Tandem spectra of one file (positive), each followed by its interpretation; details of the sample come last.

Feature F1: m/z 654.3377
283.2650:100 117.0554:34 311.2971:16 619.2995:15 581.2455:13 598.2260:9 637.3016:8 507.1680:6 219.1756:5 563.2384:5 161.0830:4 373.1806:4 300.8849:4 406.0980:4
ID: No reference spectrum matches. Formula: undetermined. Losses from the precursor: H2O + NH3 to 619.2995. By mass alone: 117.0554 C5H9O3+. Elutes at 34.4 min.

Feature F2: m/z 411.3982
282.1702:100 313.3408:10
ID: Tentative composition C25H51N2O2+. A better scan would help confirm this. Some main peaks are unassigned, so the spectrum may be mixed. Elutes at 35.8 min.

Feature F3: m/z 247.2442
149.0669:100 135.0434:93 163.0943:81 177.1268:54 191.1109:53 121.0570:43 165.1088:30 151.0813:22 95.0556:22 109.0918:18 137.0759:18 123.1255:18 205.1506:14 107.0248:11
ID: The ion is C18H31+. A better scan would help confirm this. Some main peaks are unassigned, so the spectrum may be mixed. Elutes at 33.8 min.

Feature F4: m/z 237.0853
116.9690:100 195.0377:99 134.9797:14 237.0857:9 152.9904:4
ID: Reads as calcium adduct ion (CaC8H21O3S+). Elutes at 35.2 min.

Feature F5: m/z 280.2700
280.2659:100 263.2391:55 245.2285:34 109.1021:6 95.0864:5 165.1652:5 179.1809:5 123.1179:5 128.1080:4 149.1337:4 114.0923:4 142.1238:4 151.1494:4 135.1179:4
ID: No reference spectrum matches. Formula: undetermined. Elutes at 34.2 min.

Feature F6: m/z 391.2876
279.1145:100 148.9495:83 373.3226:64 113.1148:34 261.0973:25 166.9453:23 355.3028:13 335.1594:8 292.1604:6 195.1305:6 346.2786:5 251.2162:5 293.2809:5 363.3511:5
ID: The ion is C24H39O4+. A better scan would help confirm this. Some main peaks are unassigned, so the spectrum may be mixed. Elutes at 35.8 min.

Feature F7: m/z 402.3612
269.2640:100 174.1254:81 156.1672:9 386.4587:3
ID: The ion is C23H48NO4+. A better scan would help confirm this. Elutes at 35.4 min.

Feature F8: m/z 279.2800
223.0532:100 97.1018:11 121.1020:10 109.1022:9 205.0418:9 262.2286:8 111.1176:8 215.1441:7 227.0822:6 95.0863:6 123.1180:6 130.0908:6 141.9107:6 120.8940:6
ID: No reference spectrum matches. Formula: undetermined. By mass alone: 123.1180 C9H15+, 121.1020 C9H13+, 111.1176 C8H15+, 109.1022 C8H13+, 97.1018 C7H13+, 95.0863 C7H11+. Elutes at 34.7 min.

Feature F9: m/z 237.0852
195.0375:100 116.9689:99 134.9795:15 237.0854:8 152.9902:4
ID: Reads as calcium adduct ion (CaC8H21O3S+). Elutes at 34.2 min.

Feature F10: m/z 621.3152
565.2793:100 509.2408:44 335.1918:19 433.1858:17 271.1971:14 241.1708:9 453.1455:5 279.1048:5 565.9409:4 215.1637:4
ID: The ion is C33H51O7P2+. A better scan would help confirm this. Elutes at 34.0 min.

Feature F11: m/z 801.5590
219.0810:100[C14H9N3+•] 784.3159:34 728.4902:11[C44H64N4O5+•] 203.1412:8[C9H19N2O3+] 560.1165:4 782.9932:3
ID: Ion C48H73N4O6+, likely [M+NH4]+ of C48H69N3O6; structure open. Another ion of the same compound would help confirm this. Elutes at 34.1 min.

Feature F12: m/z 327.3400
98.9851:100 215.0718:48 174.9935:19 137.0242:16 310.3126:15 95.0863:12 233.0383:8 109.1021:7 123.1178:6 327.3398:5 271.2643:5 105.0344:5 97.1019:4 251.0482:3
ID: The ion is C20H43N2O+. A better scan would help confirm this. Elutes at 35.6 min.

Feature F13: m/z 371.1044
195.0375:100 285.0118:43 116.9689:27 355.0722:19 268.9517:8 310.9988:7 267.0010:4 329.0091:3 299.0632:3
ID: Likely siloxane background ion. Elutes at 34.1 min.

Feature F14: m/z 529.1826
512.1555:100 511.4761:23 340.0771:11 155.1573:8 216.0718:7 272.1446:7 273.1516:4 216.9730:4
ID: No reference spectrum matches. Formula candidates: C21H29N4O12+ (48% of fragment height). If C21H29N4O12+: fragment formulas: 512.1555 C21H26N3O12+, 273.1516 C17H21O3+, 272.1446 C20H18N+. Losses from the precursor: NH3 to 512.1555. Elutes at 35.6 min.

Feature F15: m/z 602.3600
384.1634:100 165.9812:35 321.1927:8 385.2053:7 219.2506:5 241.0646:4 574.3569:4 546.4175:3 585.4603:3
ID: Tentative composition C34H49N3NaO5+. A better scan would help confirm this. Elutes at 34.5 min.

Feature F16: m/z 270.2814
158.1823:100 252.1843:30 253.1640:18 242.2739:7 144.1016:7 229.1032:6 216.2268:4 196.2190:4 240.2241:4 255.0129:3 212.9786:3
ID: Tentative composition C17H36NO+. Some main peaks are unassigned, so the spectrum may be mixed. Elutes at 33.7 min.

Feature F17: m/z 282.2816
282.2813:100[precursor] 247.2439:30[C18H31+ loss of H2O + NH3] 265.2548:28[C18H33O+ loss of NH3] 97.1020:13[C7H13+] 114.0923:11[C6H12NO+] 111.1178:10[C8H15+] 128.1080:10[C7H14NO+] 135.1178:10[C10H15+] 149.1336:8[C11H17+] 95.0863:8[C7H11+] 109.1021:7[C8H13+] 100.0766:7[C5H10NO+] 121.1021:6[C9H13+] 142.1238:6[C8H16NO+]
ID: Tentatively the lipid FA 18:1 amide (C18H35NO, [M+H]+). Elutes at 34.7 min.

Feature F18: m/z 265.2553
265.2550:100[precursor] 97.1021:28[C7H13+] 95.0864:26[C7H11+] 247.2442:23[C18H31+ loss of H2O] 109.1021:19[C8H13+] 135.1179:17[C10H15+] 121.1022:14[C9H13+] 111.1178:14[C8H15+] 111.0815:12[C7H11O+] 149.1337:12[C11H17+] 123.1179:9[C9H15+] 97.0657:9[C6H9O+] 107.0865:8[C8H11+] 163.1496:7[C12H19+]
ID: The ion is C18H33O+. Likely class: Fatty Acyls. Elutes at 35.1 min.

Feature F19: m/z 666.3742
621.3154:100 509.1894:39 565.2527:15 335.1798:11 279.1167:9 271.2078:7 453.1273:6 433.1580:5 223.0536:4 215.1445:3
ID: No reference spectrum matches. Formula candidates: C35H58NO7P2+ (100% of fragment height). Losses from the precursor: C2H7N to 621.3154. Elutes at 34.6 min.

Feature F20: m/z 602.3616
384.1713:100[C22H23N3NaO2+] 165.9654:29 539.5103:14 385.1664:8 219.1152:6 546.3862:6 585.2661:5 241.1207:5[C11H17N2O4+] 593.3834:4 321.3238:3
ID: [M+Na]+ of C34H49N3O5, probably Cn1c(=O)n(Cc2cc(C(C)(C)C)c(O)c(C(C)(C)C)c2)c(=O)n(Cc2cc(C(C)(C)C)c(O)c(C(C)(C)C)c2)c1=O. Likely class: Benzene and substituted derivatives. A better scan would help confirm this. Elutes at 35.5 min.
Chance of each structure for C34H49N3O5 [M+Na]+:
Cn1c(=O)n(Cc2cc(C(C)(C)C)c(O)c(C(C)(C)C)c2)c(=O)n(Cc2cc(C(C)(C)C)c(O)c(C(C)(C)C)c2)c1=O (0.73)
none of these (0.27)

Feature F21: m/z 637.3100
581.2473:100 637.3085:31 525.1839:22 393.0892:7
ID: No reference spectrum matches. Formula candidates: C33H49O10S+ (95% of fragment height). Losses from the precursor: C4H8 to 581.2473. Elutes at 34.6 min.

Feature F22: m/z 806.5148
588.3835:100 370.1414:57 589.3835:28[C40H49N2O2+] 241.1017:10 371.0964:9
ID: Ion C48H69N3NaO6+, likely [M+Na]+ of C48H69N3O6; structure open. A better scan would help confirm this. Elutes at 33.9 min.
Chance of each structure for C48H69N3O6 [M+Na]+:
Irganox 3114, CC(C)(C)c1cc(Cn2c(=O)n(Cc3cc(C(C)(C)C)c(O)c(C(C)(C)C)c3)c(=O)n(Cc3cc(C(C)(C)C)c(O)c(C(C)(C)C)c3)c2=O)cc(C(C)(C)C)c1O (0.30)
none of these (0.70)

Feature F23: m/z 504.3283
375.1746:100[C21H28O4P+] 431.2375:76[C25H36O4P+ loss of C4H11N] 487.2992:16[C29H44O4P+ loss of NH3] 108.0453:15 319.1096:7 504.3308:6[precursor] 195.8507:6 180.9942:5 315.1550:5 214.8608:4 166.1708:4 426.3311:4 181.1117:4
ID: Tentative composition C29H47NO4P+. Elutes at 35.3 min.
Chance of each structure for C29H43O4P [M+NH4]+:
CC(C)(C)c1cc2c(c(C(C)(C)C)c1)OP(=O)(O)Oc1c(cc(C(C)(C)C)cc1C(C)(C)C)C2 (0.47)
none of these (0.53)

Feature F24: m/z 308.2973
291.2705:100[C20H35O+ loss of NH3] 273.2599:73[C20H33+ loss of H2O + NH3] 308.2970:66[precursor] 95.0864:63[C7H11+] 109.1021:55[C8H13+] 97.1020:42[C7H13+] 123.1178:38[C9H15+] 121.1021:28[C9H13+] 135.1178:26[C10H15+] 114.0923:26[C6H12NO+] 147.1179:23[C11H15+] 111.1178:23[C8H15+] 128.1080:21[C7H14NO+] 137.1335:21[C10H17+]
ID: Likely the lipid FA 20:2 amide (C20H37NO, [M+H]+). Elutes at 33.8 min.

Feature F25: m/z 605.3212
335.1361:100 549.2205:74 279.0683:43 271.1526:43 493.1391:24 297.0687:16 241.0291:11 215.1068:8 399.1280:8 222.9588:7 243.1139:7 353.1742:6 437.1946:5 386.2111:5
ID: The ion is C33H51O6P2+. A better scan would help confirm this. Elutes at 35.0 min.

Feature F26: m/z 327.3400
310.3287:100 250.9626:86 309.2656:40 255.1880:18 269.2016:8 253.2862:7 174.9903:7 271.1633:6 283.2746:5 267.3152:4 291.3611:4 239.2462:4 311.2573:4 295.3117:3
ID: The ion is C20H43N2O+. A better scan would help confirm this. Some main peaks are unassigned, so the spectrum may be mixed. Elutes at 34.4 min.

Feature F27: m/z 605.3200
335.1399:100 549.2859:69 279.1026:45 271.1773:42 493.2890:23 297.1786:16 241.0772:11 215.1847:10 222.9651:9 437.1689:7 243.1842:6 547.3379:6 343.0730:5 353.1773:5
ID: The ion is C33H51O6P2+. A better scan would help confirm this. Elutes at 33.9 min.

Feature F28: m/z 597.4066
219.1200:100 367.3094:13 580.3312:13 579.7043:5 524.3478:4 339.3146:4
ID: Tentative composition C34H53N4O5+. Another ion of the same compound would help confirm this. Elutes at 34.4 min.

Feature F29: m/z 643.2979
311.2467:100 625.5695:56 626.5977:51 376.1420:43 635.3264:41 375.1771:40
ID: The ion is C33H50NaO7P2+. Another ion of the same compound would help confirm this. Elutes at 34.7 min.

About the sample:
Organism: Mus musculus
Mass spectrometer: LTQ Orbitrap Velos
Study design: Lipidomics of mouse dendritic cells infected with wild-type West Nile virus (NY strain), compared with mock-inoculated and untreated cells. Cells were sampled over a time course from 0 to 24 hours with two biological replicates per condition.
Preparation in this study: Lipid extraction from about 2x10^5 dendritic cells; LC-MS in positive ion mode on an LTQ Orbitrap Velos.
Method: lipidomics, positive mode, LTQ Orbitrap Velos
Time: 12 h
Material: dendritic cells
Treatment: mock inoculum
Study: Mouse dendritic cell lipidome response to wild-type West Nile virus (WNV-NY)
Tags: omics, proteomics, West Nile virus
Repository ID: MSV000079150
